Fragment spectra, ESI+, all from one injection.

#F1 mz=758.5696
strong: 184.061
medium: 573.477, 537.351 [C27H54O8P+], 519.072, 440.415, 385.259, 196.856, 185.067, 142.995, 124.981
Call: Best ion formula, uncertain: C42H81NO8P+. Confidence 0.58. Retention 10.5 min.

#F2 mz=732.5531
strong: 184.061
medium: 732.554 [C40H79NO8P+ precursor], 547.481, 536.370 [C27H55NO7P+], 339.289 [C21H39O3+], 329.007, 260.080 [C11H17O5P+•], 226.946, 204.070, 186.063
Call: Best ion formula, uncertain: C40H79NO8P+. Confidence 0.60. Retention 7.7 min.

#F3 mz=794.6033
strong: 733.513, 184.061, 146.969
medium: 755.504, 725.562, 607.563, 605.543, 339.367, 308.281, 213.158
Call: Best ion formula, uncertain: C46H85NO7P+. A better scan would help confirm this. Retention 9.8 min.

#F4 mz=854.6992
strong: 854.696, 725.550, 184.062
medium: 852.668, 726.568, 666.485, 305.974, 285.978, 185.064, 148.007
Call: Best ion formula, uncertain: C50H97NO7P+. A better scan would help confirm this. Retention 8.8 min.

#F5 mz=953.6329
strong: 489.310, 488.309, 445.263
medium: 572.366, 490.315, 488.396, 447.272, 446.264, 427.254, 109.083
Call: Best ion formula, uncertain: C46H96N2NaO12P2+. Another ion of the same compound would help confirm this. Confidence 0.84. Retention 7.6 min.

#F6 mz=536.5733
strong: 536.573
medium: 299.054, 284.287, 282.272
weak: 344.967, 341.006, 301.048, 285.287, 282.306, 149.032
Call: Best ion formula, uncertain: C36H74NO+. This spectrum alone may not be enough to confirm it. Retention 11.3 min.

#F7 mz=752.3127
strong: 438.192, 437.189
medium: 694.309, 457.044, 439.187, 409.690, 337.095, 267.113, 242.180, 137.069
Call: Not annotated. Retention 6.1 min.

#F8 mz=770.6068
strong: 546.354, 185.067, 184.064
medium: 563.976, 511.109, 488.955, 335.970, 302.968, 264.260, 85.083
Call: Best ion formula, uncertain: C44H85NO7P+. A better scan would help confirm this. Retention 7.4 min.

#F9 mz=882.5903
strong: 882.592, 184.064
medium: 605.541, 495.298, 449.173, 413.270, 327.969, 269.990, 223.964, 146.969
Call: Ion formula C46H85NNaO13+; adduct and structure open. Another ion of the same compound would help confirm this. Retention 9.7 min.

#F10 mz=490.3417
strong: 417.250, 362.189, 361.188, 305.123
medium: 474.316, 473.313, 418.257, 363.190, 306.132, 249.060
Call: Best ion formula, uncertain: C29H49NO3P+. A better scan would help confirm this. Some main peaks are unassigned, so the spectrum may be mixed. Retention 9.7 min.

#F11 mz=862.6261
strong: 521.511, 520.508 [C34H66NO2+], 264.262
medium: 844.616 [C46H86NO12+], 682.561 [C40H76NO7+], 522.514, 503.501, 502.496 [C34H64NO+], 282.272, 265.264
Call: Tentatively the lipid Hex2Cer 34:1;O2 (C46H87NO13, [M+H]+). A better scan would help confirm this. Confidence 0.69. Retention 10.4 min.

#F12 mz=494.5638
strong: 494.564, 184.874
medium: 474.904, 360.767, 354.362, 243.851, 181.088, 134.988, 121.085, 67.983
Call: Best ion formula, uncertain: C34H72N+. A better scan would help confirm this. Some main peaks are unassigned, so the spectrum may be mixed. Retention 10.0 min.

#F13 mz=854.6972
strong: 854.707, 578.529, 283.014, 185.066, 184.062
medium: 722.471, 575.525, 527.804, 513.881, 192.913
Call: Best ion formula, uncertain: C50H97NO7P+. A better scan would help confirm this. Some main peaks are unassigned, so the spectrum may be mixed. Retention 9.3 min.

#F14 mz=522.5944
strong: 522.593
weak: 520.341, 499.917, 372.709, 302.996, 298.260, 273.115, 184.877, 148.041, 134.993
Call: Best ion formula, uncertain: C36H76N+. A better scan would help confirm this. Retention 9.8 min.

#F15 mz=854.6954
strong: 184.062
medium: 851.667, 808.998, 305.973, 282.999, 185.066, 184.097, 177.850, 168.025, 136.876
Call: Best ion formula, uncertain: C50H97NO7P+. A better scan would help confirm this. Retention 9.1 min.

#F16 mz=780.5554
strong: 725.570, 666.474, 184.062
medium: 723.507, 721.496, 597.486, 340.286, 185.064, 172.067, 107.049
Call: Best ion formula, uncertain: C44H79NO8P+. A better scan would help confirm this. Retention 8.7 min.

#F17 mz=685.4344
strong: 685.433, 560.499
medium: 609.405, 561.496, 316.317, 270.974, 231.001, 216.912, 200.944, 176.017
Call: Ion formula C42H63NaO4P+; adduct and structure open. Another ion of the same compound would help confirm this. Retention 12.6 min.

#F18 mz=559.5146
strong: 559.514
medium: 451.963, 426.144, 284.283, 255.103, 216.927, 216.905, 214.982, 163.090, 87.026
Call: Best ion formula, uncertain: C34H68N2NaO2+. Another ion of the same compound would help confirm this. Some main peaks are unassigned, so the spectrum may be mixed. Retention 11.1 min.

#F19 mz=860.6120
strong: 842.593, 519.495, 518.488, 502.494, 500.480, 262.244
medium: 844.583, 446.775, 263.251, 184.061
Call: Best ion formula, uncertain: C46H86NO13+. Retention 9.7 min.

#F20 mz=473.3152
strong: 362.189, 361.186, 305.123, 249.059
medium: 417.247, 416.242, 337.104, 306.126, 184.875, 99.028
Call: Best ion formula, uncertain: C29H46O3P+. A better scan would help confirm this. Some main peaks are unassigned, so the spectrum may be mixed. Retention 9.7 min.

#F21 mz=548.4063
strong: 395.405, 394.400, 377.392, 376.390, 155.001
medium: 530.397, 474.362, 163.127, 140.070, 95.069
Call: Best ion formula, uncertain: C29H59NO6P+. A better scan would help confirm this. Retention 9.2 min.

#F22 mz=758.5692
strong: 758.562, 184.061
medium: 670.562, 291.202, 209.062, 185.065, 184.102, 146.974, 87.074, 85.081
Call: [M+H]+ of PC 34:2, C42H80NO8P. A better scan would help confirm this. Confidence 0.92. Retention 10.4 min.

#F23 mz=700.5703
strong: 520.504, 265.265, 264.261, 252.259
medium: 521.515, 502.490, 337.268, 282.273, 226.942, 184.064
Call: Ion formula C40H78NO8+; adduct and structure open. A better scan would help confirm this. Some main peaks are unassigned, so the spectrum may be mixed. Retention 11.0 min.

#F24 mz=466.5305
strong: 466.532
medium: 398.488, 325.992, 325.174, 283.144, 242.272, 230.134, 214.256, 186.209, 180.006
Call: Best ion formula, uncertain: C32H68N+. A better scan would help confirm this. Retention 13.3 min.

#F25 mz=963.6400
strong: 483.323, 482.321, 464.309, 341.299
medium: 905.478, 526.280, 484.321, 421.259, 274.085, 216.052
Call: Best ion formula, uncertain: C46H97N2O14P2+. A better scan would help confirm this. Confidence 0.69. Retention 7.3 min.

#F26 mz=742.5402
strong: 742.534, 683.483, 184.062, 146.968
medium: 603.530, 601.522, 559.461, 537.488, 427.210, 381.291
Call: Best ion formula, uncertain: C41H77NO8P+. A better scan would help confirm this. Retention 9.0 min.

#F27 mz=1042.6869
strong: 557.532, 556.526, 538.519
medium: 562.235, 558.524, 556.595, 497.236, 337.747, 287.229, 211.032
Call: Best ion formula, uncertain: C52H100NO19+. Some main peaks are unassigned, so the spectrum may be mixed. Retention 9.6 min.

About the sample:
Source: Homo sapiens
Mass spectrometer: maXis
Material: sputum
Method: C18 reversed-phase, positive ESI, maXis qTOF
Project: Cross Sectional CF Sputum Samples
Keywords: cystic fibrosis, sputum
